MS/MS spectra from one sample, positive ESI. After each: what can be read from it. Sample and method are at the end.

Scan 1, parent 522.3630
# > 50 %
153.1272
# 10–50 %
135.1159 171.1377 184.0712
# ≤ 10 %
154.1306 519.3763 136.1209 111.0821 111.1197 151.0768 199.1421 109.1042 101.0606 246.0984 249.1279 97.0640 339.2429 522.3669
Tentatively Rha-C10-C10, CCCCCCCC(CC(=O)O)OC(=O)CC(CCCCCCC)OC1OC(C)C(O)C(O)C1O or a related isomer (C26H48O9, [M+NH4]+). tR 9.1 min.
Fragment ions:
- 135.1159 C10H15+
- 153.1272 C10H17O+
- 171.1377 C10H19O2+
- 522.3669 precursor
Candidates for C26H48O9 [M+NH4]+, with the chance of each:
- Rha-C10-C10, CCCCCCCC(CC(=O)O)OC(=O)CC(CCCCCCC)OC1OC(C)C(O)C(O)C1O 0.65
- CCCCCCCCC(OC(=O)CC(CCCCCCC)OC1OC(C)C(O)C(O)C1O)C(=O)O 0.04
- not listed 0.31

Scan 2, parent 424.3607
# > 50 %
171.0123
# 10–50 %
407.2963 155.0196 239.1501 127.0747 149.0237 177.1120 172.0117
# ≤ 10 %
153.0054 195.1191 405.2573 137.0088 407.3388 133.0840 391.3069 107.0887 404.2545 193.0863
Best ion formula, uncertain: C22H50NO6+. Some main peaks are unassigned, so the spectrum may be mixed. tR 8.9 min.

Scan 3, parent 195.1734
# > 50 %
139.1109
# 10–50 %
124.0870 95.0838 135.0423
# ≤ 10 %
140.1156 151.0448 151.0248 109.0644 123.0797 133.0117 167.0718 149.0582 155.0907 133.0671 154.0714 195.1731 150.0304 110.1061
Likely formula C13H22O ([M+H]+, ion C13H23O+). tR 8.3 min.
Fragment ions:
- 109.0644 C7H9O+ loss of C6H14
- 123.0797 C8H11O+ loss of C5H12
- 139.1109 C9H15O+ loss of C4H8
- 195.1731 precursor

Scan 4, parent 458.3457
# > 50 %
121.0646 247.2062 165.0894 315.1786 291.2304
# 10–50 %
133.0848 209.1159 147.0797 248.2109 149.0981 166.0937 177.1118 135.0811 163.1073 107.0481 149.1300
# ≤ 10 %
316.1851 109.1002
Tentatively CCCCCCC(C)(C)c1ccc(OCCOCCOCCOCCOCCO)cc1 or a related isomer (C25H44O6, [M+NH4]+). Class: Benzene and substituted derivatives. tR 9.0 min.
Fragment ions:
- 107.0481 C7H7O+
- 109.1002 C8H13+
- 121.0646 C8H9O+
- 147.0797 C10H11O+
- 165.0894 C10H13O2+
- 209.1159 C12H17O3+
- 247.2062 C17H27O+
- 315.1786 C16H27O6+ loss of C9H21N
Candidates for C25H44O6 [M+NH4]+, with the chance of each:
- CCCCCCC(C)(C)c1ccc(OCCOCCOCCOCCOCCO)cc1 0.43
- CCCCCCCCCc1ccc(OCCOCCOCCOCCOCCO)cc1 0.11
- CCCCCC(C)(CC)c1ccc(OCCOCCOCCOCCOCCO)cc1 0.04
- CCC(C)CCC(CC)c1ccc(OCCOCCOCCOCCOCCO)cc1 0.04
- not listed 0.38

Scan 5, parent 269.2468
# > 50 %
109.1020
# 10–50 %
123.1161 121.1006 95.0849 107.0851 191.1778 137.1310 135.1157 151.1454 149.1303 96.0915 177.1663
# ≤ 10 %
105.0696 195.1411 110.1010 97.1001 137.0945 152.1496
Composition C17H33O2+; not identified further. tR 8.7 min.
Fragment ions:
- 95.0849 C7H11+ loss of C10H22O2
- 97.1001 C7H13+ loss of C10H20O2
- 105.0696 C8H9+ loss of C9H24O2
- 107.0851 C8H11+ loss of C9H22O2
- 121.1006 C9H13+ loss of C8H20O2
- 123.1161 C9H15+ loss of C8H18O2
- 135.1157 C10H15+ loss of C7H18O2
- 137.1310 C10H17+ loss of C7H16O2
- 191.1778 C14H23+ loss of C3H10O2

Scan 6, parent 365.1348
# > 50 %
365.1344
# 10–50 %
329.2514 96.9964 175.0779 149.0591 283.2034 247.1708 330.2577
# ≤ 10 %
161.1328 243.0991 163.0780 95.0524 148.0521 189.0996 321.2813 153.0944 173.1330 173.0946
Small ions: 173.1330 C13H17+, 161.1328 C12H17+. tR 8.6 min.

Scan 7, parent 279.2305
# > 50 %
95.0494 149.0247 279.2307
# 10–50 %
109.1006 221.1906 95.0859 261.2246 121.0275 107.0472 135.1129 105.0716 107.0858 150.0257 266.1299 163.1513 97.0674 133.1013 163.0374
Composition C18H31O2+; not identified further. tR 8.8 min.

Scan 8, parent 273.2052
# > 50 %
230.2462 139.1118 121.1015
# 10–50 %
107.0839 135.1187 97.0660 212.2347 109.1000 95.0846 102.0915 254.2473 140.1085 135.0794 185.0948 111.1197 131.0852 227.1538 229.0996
Best ion formula, uncertain: C15H29O4+. tR 8.8 min.

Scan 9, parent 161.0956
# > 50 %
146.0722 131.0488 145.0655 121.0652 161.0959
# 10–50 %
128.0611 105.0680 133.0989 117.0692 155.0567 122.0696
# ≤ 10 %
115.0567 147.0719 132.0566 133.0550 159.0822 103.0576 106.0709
Best ion formula, uncertain: C11H13O+. Possibly formed in the source. tR 8.5 min.
Fragment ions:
- 117.0692 C9H9+ loss of C2H4O
- 121.0652 C8H9O+ loss of C3H4
- 128.0611 C10H8+•
- 131.0488 C9H7O+ loss of C2H6
- 146.0722 C10H10O+•
- 161.0959 precursor

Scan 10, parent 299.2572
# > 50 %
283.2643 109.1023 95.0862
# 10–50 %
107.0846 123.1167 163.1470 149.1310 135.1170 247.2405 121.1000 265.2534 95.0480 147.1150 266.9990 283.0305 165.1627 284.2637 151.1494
Likely formula C18H34O3 ([M+H]+, ion C18H35O3+). tR 9.1 min.

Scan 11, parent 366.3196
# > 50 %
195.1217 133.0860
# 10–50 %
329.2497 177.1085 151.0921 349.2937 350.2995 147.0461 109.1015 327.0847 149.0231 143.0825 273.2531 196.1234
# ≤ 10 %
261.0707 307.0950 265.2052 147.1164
Likely formula C19H40O5 ([M+NH4]+, ion C19H44NO5+). tR 9.0 min.
Fragment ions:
- 109.1015 C8H13+
- 147.1164 C11H15+
- 195.1217 C8H19O5+ loss of C11H25N
- 349.2937 C19H41O5+ loss of NH3
Candidates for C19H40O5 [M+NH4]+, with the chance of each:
- 2-[2-[2-(2-undecoxyethoxy)ethoxy]ethoxy]ethanol, CCCCCCCCCCCOCCOCCOCCOCCO 0.38
- not listed 0.62

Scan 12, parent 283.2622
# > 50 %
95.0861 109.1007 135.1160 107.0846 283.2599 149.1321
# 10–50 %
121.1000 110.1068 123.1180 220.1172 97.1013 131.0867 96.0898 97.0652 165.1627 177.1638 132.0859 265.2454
Candidate ion formulas, none certain: C18H35O2+, score 0.72. The first would be C18H34O2 as [M+H]+. Assuming C18H35O2+: fragments: 165.1627 C12H21+, 149.1321 C11H17+, 135.1160 C10H15+, 121.1000 C9H13+, 109.1007 C8H13+, 107.0846 C8H11+, 97.1013 C7H13+, 97.0652 C6H9O+, 95.0861 C7H11+. tR 9.2 min.

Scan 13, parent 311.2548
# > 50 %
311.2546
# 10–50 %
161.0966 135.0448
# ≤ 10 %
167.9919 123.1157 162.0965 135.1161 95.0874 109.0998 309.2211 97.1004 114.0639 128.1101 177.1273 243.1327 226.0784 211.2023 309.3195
Small ions: 97.1004 C7H13+. tR 9.3 min.

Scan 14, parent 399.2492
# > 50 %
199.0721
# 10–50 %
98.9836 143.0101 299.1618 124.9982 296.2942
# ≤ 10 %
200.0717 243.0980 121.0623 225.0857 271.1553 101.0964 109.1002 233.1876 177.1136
[M+H]+ of C18H39O7P, probably Tri(butoxyethyl)phosphate, CCCCOCCOP(=O)(OCCOCCCC)OCCOCCCC. tR 8.5 min.
Fragment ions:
- 98.9836 H4O4P+
- 143.0101 C2H8O5P+
- 199.0721 C6H16O5P+
- 243.0980 C8H20O6P+ loss of C10H20O
- 299.1618 C12H28O6P+ (*OP(=O)(OCCOCCCC)OCCOCCCC)
Candidates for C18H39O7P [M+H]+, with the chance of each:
- Tri(butoxyethyl)phosphate, CCCCOCCOP(=O)(OCCOCCCC)OCCOCCCC 0.87
- not listed 0.13

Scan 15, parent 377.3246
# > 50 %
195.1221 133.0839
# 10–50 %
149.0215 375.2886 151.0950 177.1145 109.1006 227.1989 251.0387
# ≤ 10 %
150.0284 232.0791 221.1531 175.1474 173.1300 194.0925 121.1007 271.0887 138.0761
Likely formula C21H44O5 ([M+H]+, ion C21H45O5+). Some main peaks are unassigned, so the spectrum may be mixed. tR 9.2 min.

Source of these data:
Organism: Staphylococcus aureus
Instrument: maXis
Treatment: monoculture
Method: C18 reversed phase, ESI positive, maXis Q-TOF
Medium: BHI liquid medium
Material: culture supernatant XAD16 extract
Setting: anaerobic culture
Strain: JE2
Study: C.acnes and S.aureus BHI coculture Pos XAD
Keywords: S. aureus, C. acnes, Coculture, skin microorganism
